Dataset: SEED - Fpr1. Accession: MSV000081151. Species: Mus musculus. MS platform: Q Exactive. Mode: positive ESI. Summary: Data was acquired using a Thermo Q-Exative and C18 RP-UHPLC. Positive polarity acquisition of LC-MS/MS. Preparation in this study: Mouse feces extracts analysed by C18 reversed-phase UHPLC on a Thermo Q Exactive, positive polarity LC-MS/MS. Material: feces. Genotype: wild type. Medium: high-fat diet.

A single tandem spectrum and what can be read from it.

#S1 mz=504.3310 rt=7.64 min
197.081; 100 "C10H13O4+"
136.052; 74 "C8H8O2+•"
123.117; 20 "C9H15+"
95.086; 11 "C7H11+"
81.070; 9 "C6H9+"
109.101; 7 "C8H13+"
124.113; 7
107.085; 7 "C8H11+"
466.335; 7
89.060; 6
219.102; 6 "C13H15O3+"
73.029; 6 "C3H5O2+"
377.049; 6
441.146; 5
347.677; 5
110.030; 5
-> The ion is C29H46NO6+. This scan alone may not settle the call.
